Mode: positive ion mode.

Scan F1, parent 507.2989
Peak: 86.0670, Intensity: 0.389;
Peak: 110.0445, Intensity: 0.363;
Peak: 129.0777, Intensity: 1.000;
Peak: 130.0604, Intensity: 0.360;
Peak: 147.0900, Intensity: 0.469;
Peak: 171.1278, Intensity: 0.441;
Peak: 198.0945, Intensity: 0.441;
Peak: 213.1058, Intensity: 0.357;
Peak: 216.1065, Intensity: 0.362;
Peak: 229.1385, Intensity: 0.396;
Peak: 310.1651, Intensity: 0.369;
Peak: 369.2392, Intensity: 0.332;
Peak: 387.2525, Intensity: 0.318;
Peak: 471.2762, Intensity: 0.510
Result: Losses from the precursor: 2 H2O to 471.2762. Retention 1.2 min.

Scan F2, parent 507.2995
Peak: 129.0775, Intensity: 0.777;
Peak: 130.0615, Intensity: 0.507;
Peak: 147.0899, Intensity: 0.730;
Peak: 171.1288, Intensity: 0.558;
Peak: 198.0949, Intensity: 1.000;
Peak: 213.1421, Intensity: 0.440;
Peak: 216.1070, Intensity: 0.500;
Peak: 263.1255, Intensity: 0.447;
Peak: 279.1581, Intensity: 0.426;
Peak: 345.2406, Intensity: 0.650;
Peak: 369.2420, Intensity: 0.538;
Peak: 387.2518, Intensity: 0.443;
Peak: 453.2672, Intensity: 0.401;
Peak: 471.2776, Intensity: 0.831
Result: Losses from the precursor: 2 H2O to 471.2776, 3 H2O to 453.2672. Retention 1.2 min.

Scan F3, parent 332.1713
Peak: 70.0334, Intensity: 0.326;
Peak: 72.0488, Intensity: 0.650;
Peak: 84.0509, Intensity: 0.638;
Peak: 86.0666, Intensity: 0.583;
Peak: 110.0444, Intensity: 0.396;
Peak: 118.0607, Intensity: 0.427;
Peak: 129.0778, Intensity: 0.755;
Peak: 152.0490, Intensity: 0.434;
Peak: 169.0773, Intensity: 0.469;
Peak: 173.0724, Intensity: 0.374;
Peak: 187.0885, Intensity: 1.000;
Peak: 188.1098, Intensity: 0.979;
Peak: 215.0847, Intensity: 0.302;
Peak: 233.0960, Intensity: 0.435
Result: Not annotated. Retention 1.2 min.

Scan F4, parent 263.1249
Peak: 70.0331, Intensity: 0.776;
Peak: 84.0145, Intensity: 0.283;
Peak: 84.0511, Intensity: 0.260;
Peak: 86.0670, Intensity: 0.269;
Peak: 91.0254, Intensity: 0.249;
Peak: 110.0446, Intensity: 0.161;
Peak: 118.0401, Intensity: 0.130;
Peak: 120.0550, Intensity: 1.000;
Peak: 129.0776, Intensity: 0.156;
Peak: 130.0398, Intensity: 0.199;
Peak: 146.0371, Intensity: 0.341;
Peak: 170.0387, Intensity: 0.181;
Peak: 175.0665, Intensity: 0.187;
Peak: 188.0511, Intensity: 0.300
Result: Small ions: 130.0398 C7H4N3+, 120.0550 C6H6N3+. Retention 1.2 min.

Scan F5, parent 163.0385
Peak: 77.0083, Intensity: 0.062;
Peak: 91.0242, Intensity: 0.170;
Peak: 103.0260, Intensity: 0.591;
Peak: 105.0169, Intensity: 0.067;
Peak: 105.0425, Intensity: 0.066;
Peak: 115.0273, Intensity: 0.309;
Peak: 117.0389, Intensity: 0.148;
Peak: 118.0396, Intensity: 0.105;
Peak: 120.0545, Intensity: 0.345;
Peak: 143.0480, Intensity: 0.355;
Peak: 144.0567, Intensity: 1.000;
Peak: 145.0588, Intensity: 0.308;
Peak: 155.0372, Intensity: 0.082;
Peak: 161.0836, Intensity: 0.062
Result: Small ions: 118.0396 C6H4N3+. Retention 1.2 min.

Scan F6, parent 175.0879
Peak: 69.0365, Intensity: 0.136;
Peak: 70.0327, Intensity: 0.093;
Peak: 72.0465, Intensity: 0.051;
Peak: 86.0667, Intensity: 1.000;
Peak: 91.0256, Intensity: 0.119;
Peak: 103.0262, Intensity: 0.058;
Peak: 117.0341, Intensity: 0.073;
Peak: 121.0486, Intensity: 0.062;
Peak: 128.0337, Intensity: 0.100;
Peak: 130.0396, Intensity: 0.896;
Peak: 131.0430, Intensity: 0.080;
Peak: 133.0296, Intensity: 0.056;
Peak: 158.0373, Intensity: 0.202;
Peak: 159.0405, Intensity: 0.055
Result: No confident match or formula. Retention 1.3 min.

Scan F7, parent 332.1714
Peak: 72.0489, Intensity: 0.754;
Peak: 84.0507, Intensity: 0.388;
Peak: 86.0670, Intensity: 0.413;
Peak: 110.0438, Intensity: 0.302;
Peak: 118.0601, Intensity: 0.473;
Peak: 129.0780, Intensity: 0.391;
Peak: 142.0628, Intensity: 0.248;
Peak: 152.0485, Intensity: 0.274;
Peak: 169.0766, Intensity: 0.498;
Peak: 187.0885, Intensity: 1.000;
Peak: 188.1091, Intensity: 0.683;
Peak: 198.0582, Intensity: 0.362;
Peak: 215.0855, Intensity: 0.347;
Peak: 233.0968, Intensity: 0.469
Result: Not annotated. Retention 1.2 min.

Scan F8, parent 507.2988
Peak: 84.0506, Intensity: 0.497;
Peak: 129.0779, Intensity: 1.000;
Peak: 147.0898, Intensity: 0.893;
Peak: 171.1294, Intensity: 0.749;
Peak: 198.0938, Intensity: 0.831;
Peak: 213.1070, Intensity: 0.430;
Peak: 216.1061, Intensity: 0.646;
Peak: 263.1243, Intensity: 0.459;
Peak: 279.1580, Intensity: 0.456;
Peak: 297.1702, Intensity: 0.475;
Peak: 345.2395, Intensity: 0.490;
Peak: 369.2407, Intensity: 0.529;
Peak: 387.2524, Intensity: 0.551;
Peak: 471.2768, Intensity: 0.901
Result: Losses from the precursor: 2 H2O to 471.2768. Retention 1.2 min.

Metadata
Instrument: impact HD
Run type: medium control
Medium: ISP2 agar
Method: C18 reversed phase, positive ESI, Q-TOF (impact HD)
Extract: 50% methanol in water
Project: Amycolatopsis sp AA4 - small dataset
